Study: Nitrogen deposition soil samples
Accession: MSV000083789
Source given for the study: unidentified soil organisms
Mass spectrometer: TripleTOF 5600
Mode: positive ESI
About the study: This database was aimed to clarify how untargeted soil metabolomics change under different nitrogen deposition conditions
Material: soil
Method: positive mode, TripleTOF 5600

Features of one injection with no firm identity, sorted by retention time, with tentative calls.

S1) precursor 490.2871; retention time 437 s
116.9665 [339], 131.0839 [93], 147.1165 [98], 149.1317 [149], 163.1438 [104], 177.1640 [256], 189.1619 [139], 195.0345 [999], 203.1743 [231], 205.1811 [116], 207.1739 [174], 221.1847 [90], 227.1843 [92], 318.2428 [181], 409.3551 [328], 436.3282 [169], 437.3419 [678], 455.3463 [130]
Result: Fragments with one fitting formula: 163.1438 C7H19N2O2+, 147.1165 C11H15+.

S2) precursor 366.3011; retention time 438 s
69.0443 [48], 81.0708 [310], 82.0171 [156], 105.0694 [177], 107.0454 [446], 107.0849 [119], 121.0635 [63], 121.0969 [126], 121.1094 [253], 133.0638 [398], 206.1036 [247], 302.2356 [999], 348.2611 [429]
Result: Tentative composition C22H40NO3+. Some main peaks are unassigned, so the spectrum may be mixed.

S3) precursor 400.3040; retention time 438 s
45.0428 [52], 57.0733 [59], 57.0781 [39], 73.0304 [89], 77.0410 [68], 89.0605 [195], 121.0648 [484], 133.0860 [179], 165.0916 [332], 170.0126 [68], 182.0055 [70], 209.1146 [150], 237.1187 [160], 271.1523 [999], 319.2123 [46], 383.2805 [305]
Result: Ion formula C22H42NO5+; adduct and structure open. Likely class: Benzene and substituted derivatives. This scan alone may not settle the call.
Peaks: 383.2805: C22H39O5+ loss of NH3; 165.0916: C10H13O2+; 121.0648: C8H9O+

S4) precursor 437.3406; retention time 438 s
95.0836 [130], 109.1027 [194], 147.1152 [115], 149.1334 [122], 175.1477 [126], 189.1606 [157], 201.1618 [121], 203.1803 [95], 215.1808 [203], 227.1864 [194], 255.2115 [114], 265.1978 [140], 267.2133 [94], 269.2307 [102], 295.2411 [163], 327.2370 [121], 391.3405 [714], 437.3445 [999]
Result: Ion formula C30H45O2+; adduct and structure open. This scan alone may not settle the call.

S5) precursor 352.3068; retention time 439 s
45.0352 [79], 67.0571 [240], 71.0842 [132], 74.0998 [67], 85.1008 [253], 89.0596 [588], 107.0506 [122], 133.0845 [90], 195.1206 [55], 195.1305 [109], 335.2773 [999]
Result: Tentatively 2-[2-[2-(2-decoxyethoxy)ethoxy]ethoxy]ethanol, CCCCCCCCCCOCCOCCOCCOCCO or a related isomer (C18H38O5, [M+NH4]+). Likely class: Organooxygen compounds. This scan alone may not settle the call.
Peaks: 335.2773: C18H39O5+ loss of NH3; 85.1008: C6H13+
Candidates for C18H38O5 [M+NH4]+, with the chance of each: 2-[2-[2-(2-decoxyethoxy)ethoxy]ethoxy]ethanol, CCCCCCCCCCOCCOCCOCCOCCO: 51%; 2-[2-[2-[2-(8-methylnonoxy)ethoxy]ethoxy]ethoxy]ethanol, CC(C)CCCCCCCOCCOCCOCCOCCO: 3%; none of these: 46%

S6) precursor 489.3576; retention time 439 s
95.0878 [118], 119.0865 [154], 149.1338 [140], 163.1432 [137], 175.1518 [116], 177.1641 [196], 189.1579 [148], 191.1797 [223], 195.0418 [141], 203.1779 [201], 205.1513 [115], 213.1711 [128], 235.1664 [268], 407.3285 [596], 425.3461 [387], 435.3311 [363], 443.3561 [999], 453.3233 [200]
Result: Tentative composition C30H49O5+. Another ion of the same compound would help confirm this.

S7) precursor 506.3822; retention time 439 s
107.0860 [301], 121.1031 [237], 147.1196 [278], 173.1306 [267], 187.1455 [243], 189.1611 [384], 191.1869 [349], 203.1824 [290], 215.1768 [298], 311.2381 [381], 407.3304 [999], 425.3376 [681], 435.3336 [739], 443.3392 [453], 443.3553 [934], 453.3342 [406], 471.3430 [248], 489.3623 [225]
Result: Ion formula C30H52NO5+; adduct and structure open.

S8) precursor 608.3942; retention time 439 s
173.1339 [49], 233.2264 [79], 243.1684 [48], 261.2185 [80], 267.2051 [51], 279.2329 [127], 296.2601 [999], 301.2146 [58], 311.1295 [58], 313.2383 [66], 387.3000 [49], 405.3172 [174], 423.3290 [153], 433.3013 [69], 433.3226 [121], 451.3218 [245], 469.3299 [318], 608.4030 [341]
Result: Tentative composition C37H54NO6+.
Peaks: 469.3299: C30H45O4+; 451.3218: C30H43O3+; 423.3290: C29H43O2+; 405.3172: C29H41O+; 313.2383: C18H33O4+; 311.1295: C19H19O4+; 301.2146: C20H29O2+; 296.2601: C18H34NO2+; 279.2329: C18H31O2+; 233.2264: C17H29+

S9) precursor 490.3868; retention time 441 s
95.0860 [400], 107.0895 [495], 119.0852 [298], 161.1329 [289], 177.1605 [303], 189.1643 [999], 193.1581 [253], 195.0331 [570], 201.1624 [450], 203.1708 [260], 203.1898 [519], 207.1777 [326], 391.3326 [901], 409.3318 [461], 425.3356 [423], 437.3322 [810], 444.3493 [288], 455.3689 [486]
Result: Ion formula C30H52NO4+; adduct and structure open. This scan alone may not settle the call.

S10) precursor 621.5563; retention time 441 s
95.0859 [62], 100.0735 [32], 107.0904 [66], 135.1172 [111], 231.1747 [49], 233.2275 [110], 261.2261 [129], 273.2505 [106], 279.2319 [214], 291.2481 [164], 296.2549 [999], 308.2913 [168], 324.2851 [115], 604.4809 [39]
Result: Fragments with one fitting formula: 135.1172 C10H15+, 95.0859 C7H11+.

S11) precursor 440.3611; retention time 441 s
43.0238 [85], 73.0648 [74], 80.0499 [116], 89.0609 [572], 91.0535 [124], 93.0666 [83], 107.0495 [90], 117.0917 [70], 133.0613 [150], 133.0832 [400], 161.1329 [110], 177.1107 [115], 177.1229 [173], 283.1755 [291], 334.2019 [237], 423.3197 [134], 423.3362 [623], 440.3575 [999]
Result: Tentative composition C22H50NO7+. This scan alone may not settle the call.

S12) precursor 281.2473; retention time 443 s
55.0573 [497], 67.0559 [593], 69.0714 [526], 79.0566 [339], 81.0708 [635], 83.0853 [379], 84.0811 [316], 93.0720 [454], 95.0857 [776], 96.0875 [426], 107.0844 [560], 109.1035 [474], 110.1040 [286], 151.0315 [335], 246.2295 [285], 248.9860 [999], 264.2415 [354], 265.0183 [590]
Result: Fragments with one fitting formula: 95.0857 C7H11+, 83.0853 C6H11+, 81.0708 C6H9+.

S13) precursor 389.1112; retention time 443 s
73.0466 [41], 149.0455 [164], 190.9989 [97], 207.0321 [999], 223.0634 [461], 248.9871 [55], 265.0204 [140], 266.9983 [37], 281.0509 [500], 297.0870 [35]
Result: Reads as siloxane background ion.

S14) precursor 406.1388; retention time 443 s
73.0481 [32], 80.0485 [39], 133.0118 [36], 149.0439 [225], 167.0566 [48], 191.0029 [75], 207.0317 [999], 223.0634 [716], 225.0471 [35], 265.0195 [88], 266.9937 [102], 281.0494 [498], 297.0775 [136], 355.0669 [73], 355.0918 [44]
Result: Reads as siloxane background ion.

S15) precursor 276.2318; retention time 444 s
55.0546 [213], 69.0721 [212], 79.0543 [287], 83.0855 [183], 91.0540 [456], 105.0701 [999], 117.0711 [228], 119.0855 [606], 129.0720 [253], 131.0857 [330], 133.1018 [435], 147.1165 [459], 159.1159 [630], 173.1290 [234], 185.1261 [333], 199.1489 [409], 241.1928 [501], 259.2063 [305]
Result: Tentative composition C18H30NO+.
Peaks: 259.2063: C18H27O+ loss of NH3; 199.1489: C15H19+ loss of C3H11NO; 159.1159: C12H15+; 147.1165: C11H15+; 133.1018: C10H13+; 131.0857: C10H11+; 119.0855: C9H11+; 117.0711: C9H9+; 105.0701: C8H9+; 91.0540: C7H7+; 83.0855: C6H11+; 79.0543: C6H7+; 55.0546: C4H7+

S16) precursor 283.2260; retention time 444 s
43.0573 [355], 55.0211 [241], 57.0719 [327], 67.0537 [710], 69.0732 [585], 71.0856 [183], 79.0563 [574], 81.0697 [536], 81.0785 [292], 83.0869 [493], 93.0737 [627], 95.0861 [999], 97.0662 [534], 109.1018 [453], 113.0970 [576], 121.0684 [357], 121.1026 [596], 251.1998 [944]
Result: Neutral losses: CH4O to 251.1998. Fragments with one fitting formula: 113.0970 C7H13O+, 109.1018 C8H13+, 95.0861 C7H11+, 81.0697 C6H9+, 71.0856 C5H11+, 67.0537 C5H7+. Candidate ion formulas, none certain: C17H31O3+, score 0.40.

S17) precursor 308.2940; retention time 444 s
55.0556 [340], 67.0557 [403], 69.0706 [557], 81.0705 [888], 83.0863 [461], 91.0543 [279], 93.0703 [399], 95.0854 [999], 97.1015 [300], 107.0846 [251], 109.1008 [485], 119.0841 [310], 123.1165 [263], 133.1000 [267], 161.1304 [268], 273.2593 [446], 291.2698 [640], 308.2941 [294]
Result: Ion C20H38NO+, likely [M+H]+ of C20H37NO; structure open.
Peaks: 308.2941: C20H38NO+ precursor; 291.2698: C20H35O+ loss of NH3; 273.2593: C20H33+ loss of H2O + NH3; 123.1165: C9H15+; 109.1008: C8H13+; 107.0846: C8H11+; 97.1015: C7H13+; 95.0854: C7H11+; 93.0703: C7H9+; 91.0543: C7H7+; 83.0863: C6H11+; 81.0705: C6H9+; 69.0706: C5H9+

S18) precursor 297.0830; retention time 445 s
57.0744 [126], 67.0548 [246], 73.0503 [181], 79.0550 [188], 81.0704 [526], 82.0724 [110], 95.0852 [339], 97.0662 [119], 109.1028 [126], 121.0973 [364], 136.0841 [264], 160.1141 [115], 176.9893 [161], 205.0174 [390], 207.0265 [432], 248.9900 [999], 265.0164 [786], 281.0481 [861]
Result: Fragments with one fitting formula: 95.0852 C7H11+, 81.0704 C6H9+, 79.0550 C6H7+, 67.0548 C5H7+.

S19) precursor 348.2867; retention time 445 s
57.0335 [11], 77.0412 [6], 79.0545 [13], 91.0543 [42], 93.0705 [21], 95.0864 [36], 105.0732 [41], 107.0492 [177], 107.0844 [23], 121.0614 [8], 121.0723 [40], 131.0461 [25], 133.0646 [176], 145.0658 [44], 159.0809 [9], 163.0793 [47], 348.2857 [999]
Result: Ion formula C20H39NNaO2+; adduct and structure open. Another ion of the same compound would help confirm this.

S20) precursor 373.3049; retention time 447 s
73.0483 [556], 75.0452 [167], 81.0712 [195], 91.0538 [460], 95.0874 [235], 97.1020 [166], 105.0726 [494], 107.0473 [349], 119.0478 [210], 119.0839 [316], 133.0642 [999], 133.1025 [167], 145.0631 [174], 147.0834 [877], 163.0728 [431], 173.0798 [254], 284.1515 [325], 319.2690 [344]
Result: Fragments with one fitting formula: 97.1020 C7H13+, 91.0538 C7H7+, 75.0452 C3H7O2+. Possible markers: 91.0538 (benzyl or tropylium).

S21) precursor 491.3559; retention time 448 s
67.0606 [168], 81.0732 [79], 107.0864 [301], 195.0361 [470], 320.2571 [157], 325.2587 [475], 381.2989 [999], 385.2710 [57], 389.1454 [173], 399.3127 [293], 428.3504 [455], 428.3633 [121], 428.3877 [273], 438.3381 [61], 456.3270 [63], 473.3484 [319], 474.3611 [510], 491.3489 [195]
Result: Tentative composition C26H51O8+.
Peaks: 473.3484: C26H49O7+ loss of H2O; 399.3127: C23H43O5+ loss of C3H8O3; 381.2989: C23H41O4+; 107.0864: C8H11+
Candidates for C26H50O8 [M+H]+, with the chance of each: bis(2,3-dihydroxypropyl) icosanedioate, O=C(CCCCCCCCCCCCCCCCCCC(=O)OCC(O)CO)OCC(O)CO: 46%; none of these: 54%

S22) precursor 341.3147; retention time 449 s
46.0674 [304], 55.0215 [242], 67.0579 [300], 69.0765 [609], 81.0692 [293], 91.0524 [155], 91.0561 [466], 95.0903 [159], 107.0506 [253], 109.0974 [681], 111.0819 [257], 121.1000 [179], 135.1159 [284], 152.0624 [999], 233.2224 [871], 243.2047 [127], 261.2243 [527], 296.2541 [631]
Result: Fragments with one fitting formula: 81.0692 C6H9+.

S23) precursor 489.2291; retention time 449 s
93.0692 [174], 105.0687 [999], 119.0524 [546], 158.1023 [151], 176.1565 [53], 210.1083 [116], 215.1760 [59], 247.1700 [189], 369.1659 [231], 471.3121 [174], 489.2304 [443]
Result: Tentative composition C30H33O6+. Another ion of the same compound would help confirm this.

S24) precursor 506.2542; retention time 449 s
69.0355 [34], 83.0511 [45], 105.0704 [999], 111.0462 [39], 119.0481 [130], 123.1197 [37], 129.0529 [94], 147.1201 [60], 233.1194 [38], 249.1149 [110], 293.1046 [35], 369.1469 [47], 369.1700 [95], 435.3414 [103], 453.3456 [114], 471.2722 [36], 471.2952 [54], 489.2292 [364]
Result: Neutral losses: NH3 to 489.2292. Fragments with one fitting formula: 105.0704 C8H9+. Candidate ion formulas, none certain: C22H40N3O8S+, score 0.14.

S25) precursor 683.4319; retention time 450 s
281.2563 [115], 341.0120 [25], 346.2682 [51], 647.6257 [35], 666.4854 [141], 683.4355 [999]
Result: Ion formula C35H64NaO11+; adduct and structure open. Another ion of the same compound would help confirm this.
